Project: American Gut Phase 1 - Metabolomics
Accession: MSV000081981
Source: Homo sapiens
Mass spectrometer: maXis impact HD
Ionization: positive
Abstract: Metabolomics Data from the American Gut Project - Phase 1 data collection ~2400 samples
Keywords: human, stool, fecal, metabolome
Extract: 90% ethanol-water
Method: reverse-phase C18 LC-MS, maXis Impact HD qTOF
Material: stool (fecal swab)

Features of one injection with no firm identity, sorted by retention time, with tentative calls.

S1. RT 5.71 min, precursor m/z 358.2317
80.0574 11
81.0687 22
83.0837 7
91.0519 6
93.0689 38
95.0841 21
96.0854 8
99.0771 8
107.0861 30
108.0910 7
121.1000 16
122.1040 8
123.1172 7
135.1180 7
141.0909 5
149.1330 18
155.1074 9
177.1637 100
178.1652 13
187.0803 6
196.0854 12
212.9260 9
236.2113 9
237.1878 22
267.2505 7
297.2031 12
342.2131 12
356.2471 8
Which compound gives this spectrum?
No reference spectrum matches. No confident formula. By mass alone: 149.1330 C11H17+, 123.1172 C9H15+, 107.0861 C8H11+, 93.0689 C7H9+.

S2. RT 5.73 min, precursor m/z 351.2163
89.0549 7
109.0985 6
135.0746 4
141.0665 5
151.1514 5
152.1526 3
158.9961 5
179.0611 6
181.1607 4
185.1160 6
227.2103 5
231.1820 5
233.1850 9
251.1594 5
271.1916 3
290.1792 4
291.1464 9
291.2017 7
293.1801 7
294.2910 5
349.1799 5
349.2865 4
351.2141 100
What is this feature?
Composition C20H31O5+; not identified further. This scan alone may not settle the call.

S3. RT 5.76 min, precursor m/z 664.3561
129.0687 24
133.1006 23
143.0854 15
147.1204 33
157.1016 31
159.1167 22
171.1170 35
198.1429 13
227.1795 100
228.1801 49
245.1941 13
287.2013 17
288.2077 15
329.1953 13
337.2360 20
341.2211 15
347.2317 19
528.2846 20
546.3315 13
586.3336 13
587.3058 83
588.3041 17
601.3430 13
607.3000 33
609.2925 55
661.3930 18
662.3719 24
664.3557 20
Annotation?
Tentative composition C31H54NO14+. Another ion of the same compound would help confirm this.

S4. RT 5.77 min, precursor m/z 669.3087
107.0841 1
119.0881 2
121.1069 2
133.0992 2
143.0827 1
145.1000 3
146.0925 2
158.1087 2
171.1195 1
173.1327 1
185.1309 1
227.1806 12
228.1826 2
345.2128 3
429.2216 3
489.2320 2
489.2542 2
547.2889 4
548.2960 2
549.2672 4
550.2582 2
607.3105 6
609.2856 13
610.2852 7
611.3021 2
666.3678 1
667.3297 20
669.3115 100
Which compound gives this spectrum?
Tentative composition C31H50NaO14+.

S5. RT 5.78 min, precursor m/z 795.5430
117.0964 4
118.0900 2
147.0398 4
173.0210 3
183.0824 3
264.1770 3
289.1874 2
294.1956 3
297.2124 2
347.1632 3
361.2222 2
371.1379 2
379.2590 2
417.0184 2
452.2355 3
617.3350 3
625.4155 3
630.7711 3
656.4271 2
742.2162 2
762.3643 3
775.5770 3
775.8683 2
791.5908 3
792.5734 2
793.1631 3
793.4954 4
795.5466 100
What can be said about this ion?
Tentative composition C39H80NaO14+. Another ion of the same compound would help confirm this.

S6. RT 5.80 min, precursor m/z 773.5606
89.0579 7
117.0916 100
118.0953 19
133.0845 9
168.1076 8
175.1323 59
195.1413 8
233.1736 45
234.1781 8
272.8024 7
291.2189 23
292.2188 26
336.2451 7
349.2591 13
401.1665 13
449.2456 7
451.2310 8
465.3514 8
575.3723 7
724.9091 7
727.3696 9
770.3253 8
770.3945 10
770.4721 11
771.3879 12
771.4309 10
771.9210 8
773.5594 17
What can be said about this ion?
Peaks explained: 233.1736 C12H25O4+, 175.1323 C9H19O3+, 117.0916 C6H13O2+. [M+H]+ of C39H80O14, probably CC(O)COC(C)COC(C)COC(C)COC(C)COC(C)COC(C)COC(C)COC(C)COC(C)COC(C)COC(C)COC(C)CO. Class: Organooxygen compounds.
Possible structures for C39H80O14 [M+H]+ (probability): CC(O)COC(C)COC(C)COC(C)COC(C)COC(C)COC(C)COC(C)COC(C)COC(C)COC(C)COC(C)COC(C)CO 0.72; something else 0.28

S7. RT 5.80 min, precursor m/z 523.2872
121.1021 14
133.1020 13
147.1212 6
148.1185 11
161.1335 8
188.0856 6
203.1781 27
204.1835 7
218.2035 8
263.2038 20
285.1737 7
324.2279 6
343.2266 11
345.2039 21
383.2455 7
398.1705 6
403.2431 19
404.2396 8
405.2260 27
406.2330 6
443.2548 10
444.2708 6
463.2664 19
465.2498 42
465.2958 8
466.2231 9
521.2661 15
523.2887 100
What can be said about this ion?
Tentative composition C26H44NaO9+. This scan alone may not settle the call.

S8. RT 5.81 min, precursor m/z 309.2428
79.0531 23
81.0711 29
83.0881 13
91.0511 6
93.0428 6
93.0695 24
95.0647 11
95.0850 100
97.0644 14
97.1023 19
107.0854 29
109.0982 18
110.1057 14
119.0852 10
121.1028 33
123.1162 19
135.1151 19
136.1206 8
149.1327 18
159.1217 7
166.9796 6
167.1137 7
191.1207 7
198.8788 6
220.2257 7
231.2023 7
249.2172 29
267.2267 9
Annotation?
Composition C19H33O3+; not identified further. This scan alone may not settle the call.

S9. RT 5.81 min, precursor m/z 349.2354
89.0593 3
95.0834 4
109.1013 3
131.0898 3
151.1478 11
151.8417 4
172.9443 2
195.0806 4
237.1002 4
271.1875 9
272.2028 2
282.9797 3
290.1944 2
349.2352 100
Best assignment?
Tentative composition C21H33O4+. This scan alone may not settle the call.

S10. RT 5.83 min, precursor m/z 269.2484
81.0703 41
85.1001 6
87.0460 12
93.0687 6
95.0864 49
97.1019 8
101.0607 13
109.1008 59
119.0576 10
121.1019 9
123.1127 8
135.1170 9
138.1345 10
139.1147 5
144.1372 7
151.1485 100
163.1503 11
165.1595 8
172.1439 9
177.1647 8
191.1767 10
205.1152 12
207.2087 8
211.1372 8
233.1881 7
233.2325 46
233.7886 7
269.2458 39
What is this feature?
Peaks explained: 151.1485 C11H19+, 109.1008 C8H13+. Tentative composition C17H33O2+.

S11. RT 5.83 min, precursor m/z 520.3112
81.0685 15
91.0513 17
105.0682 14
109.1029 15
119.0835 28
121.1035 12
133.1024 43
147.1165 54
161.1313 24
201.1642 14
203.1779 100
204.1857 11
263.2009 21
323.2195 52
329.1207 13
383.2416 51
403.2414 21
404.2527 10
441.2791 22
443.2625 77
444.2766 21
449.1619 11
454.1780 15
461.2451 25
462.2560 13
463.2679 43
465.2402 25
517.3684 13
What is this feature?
Composition C25H46NO10+; not identified further. This scan alone may not settle the call.

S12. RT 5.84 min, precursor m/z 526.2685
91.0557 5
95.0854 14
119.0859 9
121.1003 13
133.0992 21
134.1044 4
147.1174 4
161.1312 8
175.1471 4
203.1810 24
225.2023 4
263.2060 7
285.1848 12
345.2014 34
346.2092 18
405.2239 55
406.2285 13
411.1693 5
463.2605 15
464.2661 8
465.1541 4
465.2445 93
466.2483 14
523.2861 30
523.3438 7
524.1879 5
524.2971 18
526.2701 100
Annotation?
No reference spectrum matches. No confident formula. By mass alone: 121.1003 C9H13+, 119.0859 C9H11+, 95.0854 C7H11+.

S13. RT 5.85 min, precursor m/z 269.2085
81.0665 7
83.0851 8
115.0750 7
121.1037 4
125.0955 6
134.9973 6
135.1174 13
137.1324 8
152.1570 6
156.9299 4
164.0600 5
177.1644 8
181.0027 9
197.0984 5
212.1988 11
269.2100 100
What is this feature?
Assigned ions: 177.1644 C13H21+, 137.1324 C10H17+, 135.1174 C10H15+, 125.0955 C8H13O+, 115.0750 C6H11O2+, 83.0851 C6H11+. Tentative composition C14H30NaO3+.
Possible structures for C14H30O3 [M+Na]+ (probability): Hydroxycitronellal diethyl acetal, CCOC(CC(C)CCCC(C)(C)O)OCC 0.38; something else 0.62

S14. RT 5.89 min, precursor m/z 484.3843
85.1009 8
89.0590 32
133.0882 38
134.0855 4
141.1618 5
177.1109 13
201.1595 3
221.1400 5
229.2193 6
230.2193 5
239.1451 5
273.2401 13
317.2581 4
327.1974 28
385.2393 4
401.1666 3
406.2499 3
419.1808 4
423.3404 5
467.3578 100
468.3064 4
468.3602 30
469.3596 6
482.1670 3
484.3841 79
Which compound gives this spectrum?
Tentative composition C24H54NO8+. This scan alone may not settle the call.

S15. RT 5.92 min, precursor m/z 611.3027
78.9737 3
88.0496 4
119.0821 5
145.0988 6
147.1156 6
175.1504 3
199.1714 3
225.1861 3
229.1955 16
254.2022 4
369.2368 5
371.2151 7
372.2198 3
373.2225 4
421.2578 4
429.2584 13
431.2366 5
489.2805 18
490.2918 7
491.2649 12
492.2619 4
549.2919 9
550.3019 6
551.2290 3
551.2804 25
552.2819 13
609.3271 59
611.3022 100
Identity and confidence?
Tentative composition C29H48NaO12+. This scan alone may not settle the call.

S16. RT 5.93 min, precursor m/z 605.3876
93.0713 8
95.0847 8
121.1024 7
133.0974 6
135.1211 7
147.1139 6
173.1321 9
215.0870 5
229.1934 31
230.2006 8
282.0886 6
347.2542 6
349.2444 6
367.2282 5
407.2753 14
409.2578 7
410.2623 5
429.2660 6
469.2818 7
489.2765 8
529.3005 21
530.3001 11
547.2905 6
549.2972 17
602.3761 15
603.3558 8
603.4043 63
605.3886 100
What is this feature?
Composition C29H58NaO11+; not identified further. Another ion of the same compound would help confirm this.

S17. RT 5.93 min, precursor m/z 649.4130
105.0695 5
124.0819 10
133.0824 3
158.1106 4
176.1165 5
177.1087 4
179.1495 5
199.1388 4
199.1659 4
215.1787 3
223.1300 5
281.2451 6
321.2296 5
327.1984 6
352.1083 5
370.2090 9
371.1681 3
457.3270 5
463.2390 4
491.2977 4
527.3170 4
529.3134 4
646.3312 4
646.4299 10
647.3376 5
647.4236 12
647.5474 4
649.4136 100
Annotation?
Composition C31H62NaO12+; not identified further. Another ion of the same compound would help confirm this.

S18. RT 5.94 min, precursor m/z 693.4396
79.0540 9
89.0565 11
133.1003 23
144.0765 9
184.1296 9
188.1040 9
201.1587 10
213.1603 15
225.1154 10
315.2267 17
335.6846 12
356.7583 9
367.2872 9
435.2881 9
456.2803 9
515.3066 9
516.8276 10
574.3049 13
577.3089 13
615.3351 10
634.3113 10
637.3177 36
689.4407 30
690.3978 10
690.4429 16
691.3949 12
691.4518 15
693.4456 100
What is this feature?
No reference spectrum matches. No confident formula. By mass alone: 133.1003 C10H13+, 79.0540 C6H7+.

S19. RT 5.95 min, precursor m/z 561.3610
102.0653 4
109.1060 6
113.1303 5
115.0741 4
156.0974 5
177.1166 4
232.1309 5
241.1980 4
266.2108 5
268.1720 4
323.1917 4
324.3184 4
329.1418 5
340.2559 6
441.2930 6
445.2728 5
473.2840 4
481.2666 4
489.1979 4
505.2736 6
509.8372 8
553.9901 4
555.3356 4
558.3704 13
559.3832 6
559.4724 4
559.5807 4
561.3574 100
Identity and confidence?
Composition C27H54NaO10+; not identified further. Another ion of the same compound would help confirm this.
